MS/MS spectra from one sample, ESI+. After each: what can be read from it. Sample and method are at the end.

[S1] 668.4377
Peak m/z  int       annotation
83.049    189       C5H7O+
83.086    288       C6H11+
95.086    67        C7H11+
99.080    184       C6H11O+
109.101   209       C8H13+
133.100   90
137.096   118       C9H13O+
151.112   150       C10H15O+
173.132   288       C13H17+
179.144   248       C12H19O+
219.138   224       C14H19O2+
237.146   248
295.205   61        C21H27O+
325.252   64        C23H33O+
335.236   281       C24H31O+
353.248   999       C24H33O2+
371.258   588       C24H35O3+
389.268   720       C24H37O4+
What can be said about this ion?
Likely formula C36H58O10 ([M+NH4]+, ion C36H62NO10+). Class: Steroids and steroid derivatives. (p = 0.90). tR 3.0 min.

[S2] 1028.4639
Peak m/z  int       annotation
97.065    135       C6H9O+
111.080   999       C7H11O+
123.080   227       C8H11O+
137.096   169       C9H13O+
139.075   370       C8H11O2+
145.061   446       C5H9N2O3+
165.091   260       C10H13O2+
177.033   221
179.048   146
183.116   159       C14H15+
187.112   136       C13H15O+
189.127   213       C13H17O+
341.212   149
369.206   393
387.217   229
463.282   124
481.294   673
499.305   644
What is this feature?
Likely formula C48H73N3O19S ([M+H]+, ion C48H74N3O19S+). (p = 0.73). tR 3.0 min.

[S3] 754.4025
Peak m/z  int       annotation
95.049    81        C6H7O+
109.065   999       C7H9O+
111.044   86        C6H7O2+
111.080   316       C7H11O+
125.060   120       C7H9O2+
135.080   100       C9H11O+
137.060   336       C8H9O2+
145.101   85        C11H13+
149.096   102       C10H13O+
163.076   80        C10H11O2+
169.086   200       C9H13O3+
175.111   116       C12H15O+
187.112   99        C13H15O+
189.128   218       C13H17O+
479.280   480
497.290   301       C30H41O6+
539.297   267
557.310   341       C32H45O8+
Which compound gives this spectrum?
Likely formula C38H56O14 ([M+NH4]+, ion C38H60NO14+). (p = 0.84). tR 3.3 min.

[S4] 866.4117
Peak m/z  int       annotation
95.086    94        C7H11+
97.065    202       C6H9O+
111.080   747       C7H11O+
123.080   217       C8H11O+
135.080   178       C9H11O+
137.096   98        C9H13O+
139.075   395       C8H11O2+
145.061   380       C5H9N2O3+
162.021   175       C5H8NO3S+
165.091   212       C10H13O2+
177.033   235
183.117   223       C14H15+
315.196   92        C20H27O3+
323.200   159
369.205   497
387.217   258
481.295   584
499.305   999
Best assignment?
Ion formula probably C42H64N3O14S+. (p = 0.61). tR 3.4 min.
Candidates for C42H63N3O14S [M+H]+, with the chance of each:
  CC(=O)OC(C)(C)C(CC(=O)C(C)(O)C1C(O)CC2(C)C3CC=C4C(CC(O)C(=O)C4(C)C)C3(C)C(=O)CC12C)SCC(NC(=O)CCC(N)C(=O)O)C(=O)NCC(=O)O (in silico), p=0.15
  other, p=0.85

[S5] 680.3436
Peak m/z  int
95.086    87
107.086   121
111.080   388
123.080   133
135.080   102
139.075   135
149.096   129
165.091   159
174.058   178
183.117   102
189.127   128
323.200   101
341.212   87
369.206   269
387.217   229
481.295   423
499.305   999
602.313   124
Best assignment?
Fragments with one fitting formula: 149.096 C10H13O+, 135.080 C9H11O+, 123.080 C8H11O+, 111.080 C7H11O+, 107.086 C8H11+, 95.086 C7H11+. Ranked ion formulas (unconfirmed): C38H50NO10+, score 0.48. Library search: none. tR 3.4 min.

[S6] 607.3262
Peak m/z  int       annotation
95.049    999       C6H7O+
97.028    717       C5H5O2+
97.065    208       C6H9O+
105.070   238       C8H9+
107.085   219       C8H11+
119.085   227       C9H11+
133.101   290       C10H13+
135.080   441       C9H11O+
145.101   243       C11H13+
149.096   250       C10H13O+
157.101   300       C12H13+
159.117   235       C12H15+
161.096   542       C11H13O+
173.096   199       C12H13O+
175.112   282       C12H15O+
203.143   282       C14H19O+
445.275   241       C30H37O3+
577.316   659       C35H45O7+
Which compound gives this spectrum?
Ion formula probably C36H47O8+. This ion alone may not settle the call. (p = 0.89). tR 3.5 min.

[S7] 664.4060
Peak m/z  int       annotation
81.070    76        C6H9+
83.049    72        C5H7O+
95.049    116       C6H7O+
95.086    92        C7H11+
105.070   117       C8H9+
107.085   236       C8H11+
109.065   326       C7H9O+
109.101   999       C8H13+
123.117   265       C9H15+
133.101   79        C10H13+
135.116   71        C10H15+
147.117   295       C11H15+
151.112   832       C10H15O+
161.133   90        C12H17+
171.117   101       C13H15+
189.127   367       C13H17O+
449.305   237
467.314   482       C30H43O4+
Annotation?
Likely formula C36H54O10 ([M+NH4]+, ion C36H58NO10+). (p = 0.87). tR 3.6 min.

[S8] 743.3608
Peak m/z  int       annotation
158.035   20
351.141   318       C16H24NaO7+
449.300   21
610.861   20
683.340   999       C36H52NaO11+
706.056   25
743.362   512       C38H56NaO13+ precursor
What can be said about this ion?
Likely Cucurbitacin B 2-O-beta-D-glucoside, CC(=O)OC(C)(C)C=CC(=O)C(C)(O)C1C(O)CC2(C)C3CC=C4C(CC(OC5OC(CO)C(O)C(O)C5O)C(=O)C4(C)C)C3(C)C(=O)CC12C or a close isomer (C38H56O13, [M+Na]+). Class: Steroids and steroid derivatives. (p = 0.77). tR 3.7 min.
Candidates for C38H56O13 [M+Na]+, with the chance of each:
  Cucurbitacin B 2-O-beta-D-glucoside, CC(=O)OC(C)(C)C=CC(=O)C(C)(O)C1C(O)CC2(C)C3CC=C4C(CC(OC5OC(CO)C(O)C(O)C5O)C(=O)C4(C)C)C3(C)C(=O)CC12C, p=0.19
  CC(=O)OC(C)(C)C=CC(=O)C(C)(O)C1C(OC2OC(CO)C(O)C(O)C2O)CC2(C)C3CC=C4C(CC(O)C(=O)C4(C)C)C3(C)C(=O)CC12C, p=0.04
  CC(=O)OC1CC2(C)C3CC=C4C(CC(OC5OC(CO)C(O)C(O)C5O)C(=O)C4(C)C)C3(C)C(=O)CC2(C)C1C(C)(O)C(=O)C=CC(C)(C)O (in silico), p=0.04
  other, p=0.73

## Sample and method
Organism: Cucumis melo
Mass spectrometer: Q Exactive
Preparation in this study: Radicles cut in three sections, extracted with 1 ml methanol, 2 h incubation, centrifuged. Q Exactive with Vanquish UHPLC, C18 Kinetex column, water/acetonitrile with 0.1% formic acid, positive mode data-dependent MS/MS.
Time: 5 days after seed treatment
Extract: methanol
Material: radicle section (root)
Root section: extremo
Data set: Roots metabolome analysis bacteria
Repository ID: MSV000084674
